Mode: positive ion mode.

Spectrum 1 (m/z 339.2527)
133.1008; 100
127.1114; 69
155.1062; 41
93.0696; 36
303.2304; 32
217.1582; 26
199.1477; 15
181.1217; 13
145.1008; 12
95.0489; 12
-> C20H35O4+; most likely C20H34O4 as [M+H]+. No structure assigned. (p = 0.77). RT 540 s.
Annotated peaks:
  93.0696 = C7H9+
  95.0489 = C6H7O+
  127.1114 = C8H15O+
  155.1062 = C9H15O2+
  181.1217 = C11H17O2+
  303.2304 = C20H31O2+ (2 H2O lost)

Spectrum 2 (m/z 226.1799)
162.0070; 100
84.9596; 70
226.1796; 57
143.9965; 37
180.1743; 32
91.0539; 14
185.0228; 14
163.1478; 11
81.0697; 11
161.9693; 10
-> Tentative composition C13H24NO2+. Much of the strong signal is not assigned to this ion. RT 543 s.

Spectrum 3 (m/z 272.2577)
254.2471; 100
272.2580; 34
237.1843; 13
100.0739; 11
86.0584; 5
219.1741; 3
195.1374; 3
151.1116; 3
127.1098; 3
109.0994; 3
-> C16H34NO2+; most likely C16H33NO2 as [M+H]+. No structure assigned. A better scan would help confirm this. (p = 0.91). RT 546 s.
Annotated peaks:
  254.2471 = C16H32NO+ (H2O lost)
  272.2580 = C16H34NO2+ (precursor)

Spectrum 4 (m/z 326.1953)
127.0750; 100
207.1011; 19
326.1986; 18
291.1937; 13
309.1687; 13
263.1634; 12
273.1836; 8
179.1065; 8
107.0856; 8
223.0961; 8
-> C17H28NO5+; most likely C17H24O5 as [M+NH4]+. No structure assigned. (p = 0.89). RT 547 s.
Annotated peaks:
  107.0856 = C8H11+
  127.0750 = C7H11O2+
  179.1065 = C11H15O2+
  207.1011 = C12H15O3+
  223.0961 = C12H15O4+
  263.1634 = C16H23O3+ (CH5NO2 lost)
  309.1687 = C17H25O5+ (NH3 lost)
  326.1986 = C17H28NO5+ (precursor)

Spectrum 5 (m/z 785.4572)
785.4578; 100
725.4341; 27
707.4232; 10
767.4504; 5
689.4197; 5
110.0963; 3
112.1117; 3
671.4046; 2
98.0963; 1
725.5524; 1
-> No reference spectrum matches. No formula scored well. Neutral losses: C2H4O2 to 725.4341. By mass alone: 112.1117 C7H14N+, 110.0963 C7H12N+, 98.0963 C6H12N+. RT 549 s.

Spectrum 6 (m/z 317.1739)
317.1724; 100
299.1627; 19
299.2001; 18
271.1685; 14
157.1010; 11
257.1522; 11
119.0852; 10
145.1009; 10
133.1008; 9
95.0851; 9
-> C19H25O4+; most likely C19H24O4 as [M+H]+. No structure assigned. (p = 0.70). RT 550 s.
Annotated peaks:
  95.0851 = C7H11+
  119.0852 = C9H11+
  157.1010 = C12H13+
  257.1522 = C17H21O2+ (C2H4O2 lost)
  271.1685 = C18H23O2+ (CH2O2 lost)
  299.1627 = C19H23O3+ (H2O lost)
  317.1724 = C19H25O4+ (precursor)

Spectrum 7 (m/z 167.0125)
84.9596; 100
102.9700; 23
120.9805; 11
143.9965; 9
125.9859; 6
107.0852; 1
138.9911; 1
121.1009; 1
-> Likely inorganic or metal-containing ion. (p = 0.80). RT 551 s.

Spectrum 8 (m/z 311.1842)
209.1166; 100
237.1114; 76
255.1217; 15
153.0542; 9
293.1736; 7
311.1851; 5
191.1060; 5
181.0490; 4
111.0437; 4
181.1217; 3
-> C17H27O5+; most likely C17H26O5 as [M+H]+. No structure assigned. (p = 0.83). RT 551 s.
Annotated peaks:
  111.0437 = C6H7O2+
  153.0542 = C8H9O3+
  181.0490 = C9H9O4+
  191.1060 = C12H15O2+
  209.1166 = C12H17O3+
  237.1114 = C13H17O4+ (C4H10O lost)
  255.1217 = C13H19O5+ (C4H8 lost)
  293.1736 = C17H25O4+ (H2O lost)
  311.1851 = C17H27O5+ (precursor)

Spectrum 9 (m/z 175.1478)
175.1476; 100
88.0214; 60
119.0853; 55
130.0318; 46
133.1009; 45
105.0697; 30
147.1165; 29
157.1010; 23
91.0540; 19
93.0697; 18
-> The ion is C13H19+. (p = 0.99). RT 560 s.
Annotated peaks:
  91.0540 = C7H7+ (C6H12 lost)
  93.0697 = C7H9+ (C6H10 lost)
  105.0697 = C8H9+ (C5H10 lost)
  119.0853 = C9H11+ (C4H8 lost)
  147.1165 = C11H15+ (C2H4 lost)
  175.1476 = C13H19+ (precursor)

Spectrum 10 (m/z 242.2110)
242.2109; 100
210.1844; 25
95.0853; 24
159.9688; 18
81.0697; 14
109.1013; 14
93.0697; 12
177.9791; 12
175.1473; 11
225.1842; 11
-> [M+H]+ of C14H27NO2; a weak lead is methyl (Z)-13-aminotridec-8-enoate, COC(=O)CCCCCCC=CCCCCN or something close to it. (p = 0.53). RT 560 s.
Annotated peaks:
  81.0697 = C6H9+
  93.0697 = C7H9+
  95.0853 = C7H11+
  109.1013 = C8H13+
  175.1473 = C13H19+ (CH9NO2 lost)
  210.1844 = C13H24NO+ (CH4O lost)
  225.1842 = C14H25O2+ (NH3 lost)
  242.2109 = C14H28NO2+ (precursor)
Candidates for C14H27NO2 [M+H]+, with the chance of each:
  0.53 methyl (Z)-13-aminotridec-8-enoate, COC(=O)CCCCCCC=CCCCCN
  0.47 other

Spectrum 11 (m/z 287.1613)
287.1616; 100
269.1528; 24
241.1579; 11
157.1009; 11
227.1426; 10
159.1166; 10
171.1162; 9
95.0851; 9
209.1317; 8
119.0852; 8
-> C16H24NaO3+; most likely C16H24O3 as [M+Na]+. No structure assigned. (p = 0.84). RT 561 s.
Annotated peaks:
  95.0851 = C7H11+
  119.0852 = C9H11+
  157.1009 = C12H13+
  159.1166 = C12H15+
  171.1162 = C13H15+
  209.1317 = C16H17+ (H7NaO3 lost)
  227.1426 = C16H19O+ (H5NaO2 lost)
  287.1616 = C16H24NaO3+ (precursor)

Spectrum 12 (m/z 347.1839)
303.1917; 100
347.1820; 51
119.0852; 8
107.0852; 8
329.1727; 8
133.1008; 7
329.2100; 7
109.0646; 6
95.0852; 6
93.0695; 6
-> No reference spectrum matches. No formula scored well. By mass alone: 119.0852 C9H11+, 109.0646 C7H9O+, 107.0852 C8H11+, 95.0852 C7H11+, 93.0695 C7H9+. RT 564 s.

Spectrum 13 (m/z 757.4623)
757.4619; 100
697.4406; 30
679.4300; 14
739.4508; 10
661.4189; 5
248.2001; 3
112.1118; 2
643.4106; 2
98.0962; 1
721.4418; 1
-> C42H65N2O10+; most likely C42H64N2O10 as [M+H]+. No structure assigned. (p = 0.74). RT 566 s.
Annotated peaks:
  98.0962 = C6H12N+
  112.1118 = C7H14N+
  248.2001 = C16H26NO+
  643.4106 = C40H55N2O5+
  661.4189 = C40H57N2O6+ (C2H8O4 lost)
  679.4300 = C40H59N2O7+ (C2H6O3 lost)
  697.4406 = C40H61N2O8+ (C2H4O2 lost)
  739.4508 = C42H63N2O9+ (H2O lost)
  757.4619 = C42H65N2O10+ (precursor)
Candidates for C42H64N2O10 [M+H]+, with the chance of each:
  0.05 CNCCNCC1(O)C2OC(=O)C=C2C2C(CC3(O)C2(C)CCC2C3(O)CC3CC(C(C)C4CCCC4)CCC4C(O)CCC2(C=O)C34OC(C)=O)C1O (in silico)
  0.03 CNCCNCC1(O)C2OC(=O)C=C2C2C(CC3(OC(C)=O)C2(C)CCC2C3(O)CC3CC(C(C)C4CCCC4)CCC4C(O)CCC2(C=O)C34O)C1O (in silico)
  0.03 CNCCNCC1(O)C2OC(=O)C=C2C2C(CC3(O)C2(C)CCC2C3(O)CC3CC(C(C)C4CCCC4)CCC4C(OC(C)=O)CCC2(C=O)C34O)C1O (in silico)
  0.89 other

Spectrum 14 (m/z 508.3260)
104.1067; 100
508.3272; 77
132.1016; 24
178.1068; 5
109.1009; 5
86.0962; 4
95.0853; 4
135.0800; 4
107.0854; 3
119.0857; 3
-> [M+H]+ of C28H45NO7; a weak lead is CCC=CCC=CCC=CCC=CCC=CCC(=O)OCC(O)COC(OCC[N+](C)(C)C)C(=O)[O-] or something close to it. (p = 0.67). RT 569 s.
Annotated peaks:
  86.0962 = C5H12N+
  95.0853 = C7H11+
  104.1067 = C5H14NO+
  109.1009 = C8H13+
  132.1016 = C6H14NO2+
  178.1068 = C7H16NO4+
  508.3272 = C28H46NO7+ (precursor)
Candidates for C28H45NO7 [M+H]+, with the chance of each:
  0.67 CCC=CCC=CCC=CCC=CCC=CCC(=O)OCC(O)COC(OCC[N+](C)(C)C)C(=O)[O-]
  0.33 other

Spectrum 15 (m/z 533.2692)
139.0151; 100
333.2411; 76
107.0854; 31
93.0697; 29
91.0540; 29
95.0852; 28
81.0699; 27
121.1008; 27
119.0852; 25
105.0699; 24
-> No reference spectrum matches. No formula scored well. By mass alone: 119.0852 C9H11+, 107.0854 C8H11+, 105.0699 C8H9+, 95.0852 C7H11+, 93.0697 C7H9+, 91.0540 C7H7+, 81.0699 C6H9+. RT 570 s.

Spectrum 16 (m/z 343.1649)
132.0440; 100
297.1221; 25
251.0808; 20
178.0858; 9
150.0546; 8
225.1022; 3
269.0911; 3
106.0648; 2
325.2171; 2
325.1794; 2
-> [M+H]+ of C19H22N2O4; a weak lead is CCOC(=O)Nc1ccccc1Cc1ccccc1NC(=O)OCC or something close to it. (p = 0.52). RT 571 s.
Annotated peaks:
  132.0440 = C8H6NO+
  150.0546 = C8H8NO2+
  178.0858 = C10H12NO2+
  297.1221 = C17H17N2O3+ (C2H6O lost)
Candidates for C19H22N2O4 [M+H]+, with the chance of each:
  0.32 CCOC(=O)Nc1ccccc1Cc1ccccc1NC(=O)OCC
  0.26 CCOC(=O)Nc1ccc(Cc2ccc(NC(=O)OCC)cc2)cc1
  0.06 CCOC(=O)Nc1ccc(Cc2ccccc2NC(=O)OCC)cc1
  0.36 other

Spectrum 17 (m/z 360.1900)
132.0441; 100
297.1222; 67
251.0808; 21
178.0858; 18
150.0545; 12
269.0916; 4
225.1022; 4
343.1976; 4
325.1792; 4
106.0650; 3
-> C19H26N3O4+; most likely C19H22N2O4 as [M+NH4]+. No structure assigned. (p = 0.79). RT 571 s.
Annotated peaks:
  132.0441 = C8H6NO+
  150.0545 = C8H8NO2+
  178.0858 = C10H12NO2+
  225.1022 = C14H13N2O+
  297.1222 = C17H17N2O3+ (C2H9NO lost)
Candidates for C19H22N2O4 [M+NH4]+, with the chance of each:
  0.44 CCOC(=O)Nc1ccccc1Cc1ccccc1NC(=O)OCC
  0.20 CCOC(=O)Nc1ccc(Cc2ccc(NC(=O)OCC)cc2)cc1
  0.36 other

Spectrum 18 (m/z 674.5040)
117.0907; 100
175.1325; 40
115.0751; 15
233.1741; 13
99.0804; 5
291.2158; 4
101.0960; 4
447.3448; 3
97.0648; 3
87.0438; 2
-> [M+NH4]+ of C33H68O12, probably PPG (11), CC(O)COC(C)COC(C)COC(C)COC(C)COC(C)COC(C)COC(C)COC(C)COC(C)COC(C)CO. Likely class: Organooxygen compounds. (p = 0.71). RT 572 s.
Annotated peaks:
  99.0804 = C6H11O+
  115.0751 = C6H11O2+
  117.0907 = C6H13O2+
  175.1325 = C9H19O3+
  233.1741 = C12H25O4+
  291.2158 = C15H31O5+
Candidates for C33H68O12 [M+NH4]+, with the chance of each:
  0.71 PPG (11), CC(O)COC(C)COC(C)COC(C)COC(C)COC(C)COC(C)COC(C)COC(C)COC(C)COC(C)CO
  0.29 other

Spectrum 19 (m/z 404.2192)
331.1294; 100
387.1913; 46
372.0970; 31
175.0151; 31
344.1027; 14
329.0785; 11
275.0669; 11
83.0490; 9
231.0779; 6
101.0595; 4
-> Likely metal adduct ion. (p = 0.57). RT 572 s.

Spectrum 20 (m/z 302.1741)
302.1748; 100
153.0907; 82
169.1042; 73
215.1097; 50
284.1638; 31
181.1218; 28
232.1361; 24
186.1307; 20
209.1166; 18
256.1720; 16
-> The ion is C18H24NO3+. A better scan would help confirm this. RT 573 s.

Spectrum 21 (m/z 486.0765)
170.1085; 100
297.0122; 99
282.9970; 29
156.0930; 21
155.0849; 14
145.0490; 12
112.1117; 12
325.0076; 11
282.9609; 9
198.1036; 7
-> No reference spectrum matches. No formula scored well. Neutral losses: C8H13NO5 to 282.9970. By mass alone: 155.0849 C12H11+, 112.1117 C7H14N+. RT 574 s.

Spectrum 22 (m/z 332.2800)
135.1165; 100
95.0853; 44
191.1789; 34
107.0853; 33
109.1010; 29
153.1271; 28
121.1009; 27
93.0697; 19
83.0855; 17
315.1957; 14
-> C18H38NO4+; most likely C18H34O4 as [M+NH4]+. No structure assigned. (p = 0.88). RT 577 s.
Annotated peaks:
  83.0855 = C6H11+
  93.0697 = C7H9+
  95.0853 = C7H11+
  107.0853 = C8H11+
  109.1010 = C8H13+
  135.1165 = C10H15+
  153.1271 = C10H17O+
Candidates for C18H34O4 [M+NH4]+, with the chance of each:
  0.29 CC(C)CC(C)(C#CC(C)(CC(C)C)OCCO)OCCO
  0.71 other

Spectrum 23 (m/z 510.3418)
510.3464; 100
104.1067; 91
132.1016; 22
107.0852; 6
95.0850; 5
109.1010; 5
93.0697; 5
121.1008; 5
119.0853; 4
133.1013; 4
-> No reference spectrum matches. Candidate ion formulas, none certain: C28H48NO7+ 0.86. Assuming C28H48NO7+: assigned ions: 132.1016 C6H14NO2+, 119.0853 C9H11+, 109.1010 C8H13+, 107.0852 C8H11+, 104.1067 C5H14NO+, 95.0850 C7H11+, 93.0697 C7H9+. RT 577 s.

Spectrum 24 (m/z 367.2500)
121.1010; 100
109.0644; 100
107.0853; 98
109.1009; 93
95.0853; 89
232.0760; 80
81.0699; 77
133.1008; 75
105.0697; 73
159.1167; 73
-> Tentative composition C22H31N4O+. (p = 0.56). RT 578 s.
Annotated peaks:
  81.0699 = C6H9+
  95.0853 = C7H11+
  105.0697 = C8H9+
  107.0853 = C8H11+
  109.0644 = C7H9O+
  109.1009 = C8H13+
  159.1167 = C12H15+

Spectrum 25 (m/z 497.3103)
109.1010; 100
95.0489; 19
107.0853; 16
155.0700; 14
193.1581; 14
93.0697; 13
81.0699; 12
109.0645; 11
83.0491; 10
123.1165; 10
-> C27H45O8+; most likely C27H44O8 as [M+H]+. No structure assigned. (p = 0.85). RT 578 s.
Annotated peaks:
  81.0699 = C6H9+
  83.0491 = C5H7O+
  93.0697 = C7H9+
  95.0489 = C6H7O+
  107.0853 = C8H11+
  109.0645 = C7H9O+
  109.1010 = C8H13+
  123.1165 = C9H15+
  155.0700 = C8H11O3+
  193.1581 = C13H21O+

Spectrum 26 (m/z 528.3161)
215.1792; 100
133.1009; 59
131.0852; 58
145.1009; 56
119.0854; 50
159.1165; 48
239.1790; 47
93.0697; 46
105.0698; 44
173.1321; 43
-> Tentative composition C27H46NO9+. (p = 0.60). RT 578 s.
Annotated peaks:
  93.0697 = C7H9+
  105.0698 = C8H9+
  119.0854 = C9H11+
  131.0852 = C10H11+
  159.1165 = C12H15+
  173.1321 = C13H17+
  215.1792 = C16H23+
  239.1790 = C18H23+

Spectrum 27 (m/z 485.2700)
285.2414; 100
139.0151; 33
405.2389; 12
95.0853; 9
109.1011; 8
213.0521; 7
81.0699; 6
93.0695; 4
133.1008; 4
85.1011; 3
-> Tentative composition C21H37N6O7+. This spectrum alone may not be enough to confirm it. (p = 0.64). RT 580 s.
Annotated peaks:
  81.0699 = C6H9+
  95.0853 = C7H11+
  109.1011 = C8H13+
  213.0521 = C9H5N6O+
  285.2414 = C17H33O3+

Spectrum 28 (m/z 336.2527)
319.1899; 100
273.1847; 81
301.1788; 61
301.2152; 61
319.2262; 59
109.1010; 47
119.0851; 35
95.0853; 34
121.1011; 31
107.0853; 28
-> C20H34NO3+; most likely C20H30O3 as [M+NH4]+. No structure assigned. (p = 0.92). RT 581 s.
Annotated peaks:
  95.0853 = C7H11+
  107.0853 = C8H11+
  109.1010 = C8H13+
  119.0851 = C9H11+
  273.1847 = C18H25O2+ (C2H9NO lost)
  301.2152 = C20H29O2+ (H2O + NH3 lost)
  319.2262 = C20H31O3+ (NH3 lost)

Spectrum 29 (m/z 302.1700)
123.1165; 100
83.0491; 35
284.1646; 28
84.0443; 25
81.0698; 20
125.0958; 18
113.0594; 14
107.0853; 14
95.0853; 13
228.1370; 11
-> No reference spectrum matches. Candidate ion formulas, none certain: C13H24N3O5+ 0.82. Top candidate: [M+H]+ of C13H23N3O5. Assuming C13H24N3O5+: fragment formulas: 125.0958 C8H13O+, 123.1165 C9H15+, 113.0594 C6H9O2+, 107.0853 C8H11+, 95.0853 C7H11+, 84.0443 C4H6NO+, 83.0491 C5H7O+, 81.0698 C6H9+. RT 583 s.

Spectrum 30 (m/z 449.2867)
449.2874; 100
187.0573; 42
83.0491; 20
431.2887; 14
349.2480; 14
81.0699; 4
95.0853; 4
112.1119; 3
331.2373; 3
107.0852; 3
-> Tentative composition C24H42NaO6+. Another ion of the same compound would help confirm this. (p = 0.57). RT 584 s.
Annotated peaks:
  81.0699 = C6H9+
  83.0491 = C5H7O+
  95.0853 = C7H11+
  107.0852 = C8H11+
  187.0573 = C6H12NaO5+
  449.2874 = C24H42NaO6+ (precursor)

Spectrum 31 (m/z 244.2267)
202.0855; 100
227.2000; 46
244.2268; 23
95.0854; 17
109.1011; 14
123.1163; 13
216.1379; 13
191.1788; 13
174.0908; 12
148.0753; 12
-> The ion is C14H30NO2+. RT 588 s.

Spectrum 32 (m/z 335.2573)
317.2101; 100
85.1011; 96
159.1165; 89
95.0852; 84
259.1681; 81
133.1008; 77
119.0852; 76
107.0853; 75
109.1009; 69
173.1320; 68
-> The ion is C21H35O3+. (p = 1.00). RT 589 s.
Annotated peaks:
  85.1011 = C6H13+
  95.0852 = C7H11+
  107.0853 = C8H11+
  109.1009 = C8H13+
  119.0852 = C9H11+
  159.1165 = C12H15+
  173.1320 = C13H17+

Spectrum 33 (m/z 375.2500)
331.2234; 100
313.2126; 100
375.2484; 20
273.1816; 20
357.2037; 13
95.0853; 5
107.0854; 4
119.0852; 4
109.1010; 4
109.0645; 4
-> C21H36NaO4+; most likely C21H36O4 as [M+Na]+. No structure assigned. Another ion of the same compound would help confirm this. (p = 0.86). RT 590 s.
Annotated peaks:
  95.0853 = C7H11+
  107.0854 = C8H11+
  119.0852 = C9H11+
  273.1816 = C16H26NaO2+
  313.2126 = C19H30NaO2+ (C2H6O2 lost)
  331.2234 = C19H32NaO3+ (C2H4O lost)
  375.2484 = C21H36NaO4+ (precursor)

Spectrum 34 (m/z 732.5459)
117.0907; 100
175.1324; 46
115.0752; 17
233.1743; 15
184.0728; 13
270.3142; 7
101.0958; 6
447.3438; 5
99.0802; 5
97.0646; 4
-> [M+NH4]+ of C36H74O13, probably PPG (12), CC(O)COC(C)COC(C)COC(C)COC(C)COC(C)COC(C)COC(C)COC(C)COC(C)COC(C)COC(C)CO. Likely class: Organooxygen compounds. (p = 0.89). RT 590 s.
Annotated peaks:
  99.0802 = C6H11O+
  101.0958 = C6H13O+
  115.0752 = C6H11O2+
  117.0907 = C6H13O2+
  175.1324 = C9H19O3+
  184.0728 = C9H12O4+•
  233.1743 = C12H25O4+
  270.3142 = C18H40N+
Candidates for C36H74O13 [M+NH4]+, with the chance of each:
  0.89 PPG (12), CC(O)COC(C)COC(C)COC(C)COC(C)COC(C)COC(C)COC(C)COC(C)COC(C)COC(C)COC(C)CO
  0.11 other
